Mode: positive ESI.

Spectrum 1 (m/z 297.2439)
[55.055,21] C4H7+
[57.071,8] C4H9+
[59.061,7]
[67.055,45] C5H7+
[69.071,32] C5H9+
[71.086,61] C5H11+
[79.055,22] C6H7+
[81.071,79] C6H9+
[83.086,29] C6H11+
[85.066,7] C5H9O+
[91.933,7]
[93.071,29] C7H9+
[95.086,72] C7H11+
[97.065,8] C6H9O+
[97.102,44] C7H13+
[99.081,34] C6H11O+
[103.076,9] C5H11O2+
[107.086,20] C8H11+
[109.102,37] C8H13+
[111.081,8] C7H11O+
[121.102,18] C9H13+
[123.118,8] C9H15+
[125.096,25] C8H13O+
[135.117,23] C10H15+
[137.133,9] C10H17+
[147.117,26] C11H15+
[151.148,8] C11H19+
[153.128,10] C10H17O+
[161.132,7] C12H17+
[163.148,11] C12H19+
[189.113,20]
[256.264,9]
[261.222,33] C18H29O+ (2 H2O lost)
[279.232,100] C18H31O2+ (H2O lost)
[280.237,8]
[297.243,8] precursor
Which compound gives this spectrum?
Tentative composition C18H33O3+. This scan alone may not settle the call. Estimated probability 0.86. Retention 157 s.

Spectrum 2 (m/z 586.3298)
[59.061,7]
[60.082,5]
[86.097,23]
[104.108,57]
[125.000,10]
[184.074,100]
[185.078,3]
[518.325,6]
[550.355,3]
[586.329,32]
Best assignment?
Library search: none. Tentative formulas, best first: C35H44N3O5+, score 0.09. Low-mass fragments fit 104.108 C5H14NO+, 86.097 C5H12N+, 60.082 C3H10N+, 59.061 C2H7N2+. Often a marker: 104.108 (choline); isomers are possible. Retention 158 s.

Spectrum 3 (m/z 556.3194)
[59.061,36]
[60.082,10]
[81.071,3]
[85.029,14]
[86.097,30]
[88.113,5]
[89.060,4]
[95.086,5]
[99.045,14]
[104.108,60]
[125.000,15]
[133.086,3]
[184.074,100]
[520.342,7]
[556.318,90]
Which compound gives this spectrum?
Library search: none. No formula scored well. Low-mass fragments fit 104.108 C5H14NO+, 88.113 C5H14N+, 86.097 C5H12N+, 85.029 C4H5O2+, 60.082 C3H10N+, 59.061 C2H7N2+. Often a marker: 104.108 (choline); isomers are possible. Retention 158 s.

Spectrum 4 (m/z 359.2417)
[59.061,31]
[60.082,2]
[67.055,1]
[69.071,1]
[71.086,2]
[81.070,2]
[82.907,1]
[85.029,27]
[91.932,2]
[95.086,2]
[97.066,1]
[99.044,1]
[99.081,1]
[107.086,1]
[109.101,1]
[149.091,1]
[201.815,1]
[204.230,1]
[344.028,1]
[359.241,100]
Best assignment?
Ion formula C17H36NaO6+; adduct and structure open. Another ion of the same compound would help confirm this. Retention 158 s.

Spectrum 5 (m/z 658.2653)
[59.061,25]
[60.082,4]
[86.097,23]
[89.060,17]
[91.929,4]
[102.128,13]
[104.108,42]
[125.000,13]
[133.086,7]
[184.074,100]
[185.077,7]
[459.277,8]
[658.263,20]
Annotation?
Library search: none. No formula scored well. Low-mass fragments fit 104.108 C5H14NO+, 102.128 C6H16N+, 89.060 C4H9O2+, 86.097 C5H12N+, 59.061 C2H7N2+. Often a marker: 104.108 (choline), 89.060 (polyethylene glycol unit); isomers are possible. Retention 159 s.

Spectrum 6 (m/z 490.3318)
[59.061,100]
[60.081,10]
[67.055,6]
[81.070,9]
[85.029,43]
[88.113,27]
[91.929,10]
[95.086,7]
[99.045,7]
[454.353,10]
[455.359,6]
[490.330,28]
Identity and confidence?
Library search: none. No formula scored well. Low-mass fragments fit 95.086 C7H11+, 88.113 C5H14N+, 85.029 C4H5O2+, 81.070 C6H9+, 67.055 C5H7+, 60.081 C3H10N+, 59.061 C2H7N2+. Often a marker: 85.029 (the acylcarnitine marker); isomers are possible. Retention 160 s.

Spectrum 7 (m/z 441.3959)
[55.055,5] C4H7+
[57.071,28] C4H9+
[59.061,100]
[60.081,6]
[71.086,53] C5H11+
[74.097,10]
[75.036,4]
[77.948,4]
[78.917,4]
[83.050,6] C5H7O+
[85.029,43] C4H5O2+
[85.102,24] C6H13+
[87.045,7] C4H7O2+
[88.113,31]
[89.060,16]
[91.932,6]
[95.086,5] C7H11+
[101.060,45] C5H9O2+
[101.911,4]
[102.128,9]
[111.044,37] C6H7O2+
[129.055,44] C6H9O3+
[147.065,38] C6H11O4+
[153.170,4]
[241.180,6] C14H25O3+
[258.989,4]
[311.260,7] C19H35O3+
[340.208,5]
Which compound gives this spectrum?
Ion C27H53O4+, likely [M+H]+ of C27H52O4; structure open. Likely class: Fatty Acyls. Estimated probability 0.88. Retention 160 s.
Ranked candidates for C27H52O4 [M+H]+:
- 0.14 CCCCCCCCCCCCCOC(=O)CCCCC(=O)OCCCCCCCC (in silico)
- 0.86 something else

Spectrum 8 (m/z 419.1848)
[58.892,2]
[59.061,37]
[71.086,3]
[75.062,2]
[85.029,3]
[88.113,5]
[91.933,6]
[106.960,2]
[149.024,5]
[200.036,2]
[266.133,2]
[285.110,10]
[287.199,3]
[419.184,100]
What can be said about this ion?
Ion formula C24H28NaO5+; adduct and structure open. Another ion of the same compound would help confirm this. Retention 161 s.

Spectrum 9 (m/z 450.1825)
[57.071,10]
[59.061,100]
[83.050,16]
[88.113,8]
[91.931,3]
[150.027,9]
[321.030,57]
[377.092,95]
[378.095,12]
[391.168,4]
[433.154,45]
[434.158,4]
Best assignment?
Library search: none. Tentative formulas, best first: C28H24N3O3+, score 0.69. Top candidate: [M+H]+ of C28H23N3O3. Under C28H24N3O3+: fragments: 433.154 C28H21N2O3+, 377.092 C24H13N2O3+, 83.050 C5H7O+, 59.061 C2H7N2+, 57.071 C4H9+. Retention 162 s.

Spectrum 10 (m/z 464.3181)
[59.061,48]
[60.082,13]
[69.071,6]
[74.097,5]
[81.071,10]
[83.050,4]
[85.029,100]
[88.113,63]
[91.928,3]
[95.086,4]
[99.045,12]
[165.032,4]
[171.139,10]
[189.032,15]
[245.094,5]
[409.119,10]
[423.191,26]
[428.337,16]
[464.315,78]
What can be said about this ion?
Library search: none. No formula scored well. Low-mass fragments fit 88.113 C5H14N+, 85.029 C4H5O2+, 81.071 C6H9+, 69.071 C5H9+, 60.082 C3H10N+, 59.061 C2H7N2+. Often a marker: 85.029 (the acylcarnitine marker); isomers are possible. Retention 163 s.

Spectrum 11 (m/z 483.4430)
[57.071,42] C4H9+
[59.061,90]
[71.086,45] C5H11+
[74.097,4]
[81.071,5] C6H9+
[83.050,5] C5H7O+
[85.102,38] C6H13+
[88.113,55]
[89.060,28]
[91.933,4]
[101.061,29] C5H9O2+
[102.128,7]
[111.044,27] C6H7O2+
[116.144,100]
[129.055,29] C6H9O3+
[133.086,8]
[140.832,4]
[147.065,22] C6H11O4+
[163.035,3]
[283.177,17]
[284.180,5]
[297.244,13] C18H33O3+
[362.829,4]
[479.010,4]
Identity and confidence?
Ion C30H59O4+, likely [M+H]+ of C30H58O4; structure open. Likely class: Fatty Acyls. This scan alone may not settle the call. Estimated probability 0.91. Retention 165 s.
Ranked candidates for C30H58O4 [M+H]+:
- 0.21 bis(10-methylundecyl) hexanedioate, CC(C)CCCCCCCCCOC(=O)CCCCC(=O)OCCCCCCCCCC(C)C
- 0.08 didodecyl hexanedioate, CCCCCCCCCCCCOC(=O)CCCCC(=O)OCCCCCCCCCCCC
- 0.04 bis(2-ethyldecyl) hexanedioate, CCCCCCCCC(CC)COC(=O)CCCCC(=O)OCC(CC)CCCCCCCC
- 0.04 bis(2-butyloctyl) hexanedioate, CCCCCCC(CCCC)COC(=O)CCCCC(=O)OCC(CCCC)CCCCCC
- 0.63 something else

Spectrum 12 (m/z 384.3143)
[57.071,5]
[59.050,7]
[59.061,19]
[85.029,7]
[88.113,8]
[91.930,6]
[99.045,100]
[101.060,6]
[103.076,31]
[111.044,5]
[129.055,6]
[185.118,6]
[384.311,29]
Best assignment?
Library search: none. Tentative formulas, best first: C22H42NO4+, score 0.13. Low-mass fragments fit 88.113 C5H14N+, 85.029 C4H5O2+, 59.061 C2H7N2+, 59.050 C3H7O+. Retention 165 s.

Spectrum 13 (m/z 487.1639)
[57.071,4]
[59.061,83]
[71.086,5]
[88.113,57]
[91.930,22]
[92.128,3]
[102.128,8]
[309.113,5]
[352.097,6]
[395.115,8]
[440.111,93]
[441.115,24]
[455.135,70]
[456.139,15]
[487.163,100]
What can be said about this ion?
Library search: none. No formula scored well. Low-mass fragments fit 102.128 C6H16N+, 88.113 C5H14N+, 59.061 C2H7N2+. Retention 166 s.

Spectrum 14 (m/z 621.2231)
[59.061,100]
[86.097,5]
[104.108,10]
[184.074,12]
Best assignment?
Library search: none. No formula scored well. Low-mass fragments fit 104.108 C5H14NO+, 86.097 C5H12N+, 59.061 C2H7N2+. Retention 166 s.

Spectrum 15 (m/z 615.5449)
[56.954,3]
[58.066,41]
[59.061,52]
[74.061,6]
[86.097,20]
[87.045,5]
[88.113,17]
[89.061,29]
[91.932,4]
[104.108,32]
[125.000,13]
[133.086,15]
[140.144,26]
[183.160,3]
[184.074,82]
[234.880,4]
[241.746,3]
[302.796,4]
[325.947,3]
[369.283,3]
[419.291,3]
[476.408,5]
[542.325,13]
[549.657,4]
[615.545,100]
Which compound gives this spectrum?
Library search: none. No formula scored well. Low-mass fragments fit 140.144 C9H18N+, 104.108 C5H14NO+, 89.061 C4H9O2+, 88.113 C5H14N+, 87.045 C4H7O2+, 86.097 C5H12N+, 74.061 C3H8NO+, 59.061 C2H7N2+, 58.066 C3H8N+. Often a marker: 104.108 (choline), 89.061 (polyethylene glycol unit); isomers are possible. Retention 166 s.

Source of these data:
Organism: Homo sapiens
Acquired on: Q-Exactive
Preparation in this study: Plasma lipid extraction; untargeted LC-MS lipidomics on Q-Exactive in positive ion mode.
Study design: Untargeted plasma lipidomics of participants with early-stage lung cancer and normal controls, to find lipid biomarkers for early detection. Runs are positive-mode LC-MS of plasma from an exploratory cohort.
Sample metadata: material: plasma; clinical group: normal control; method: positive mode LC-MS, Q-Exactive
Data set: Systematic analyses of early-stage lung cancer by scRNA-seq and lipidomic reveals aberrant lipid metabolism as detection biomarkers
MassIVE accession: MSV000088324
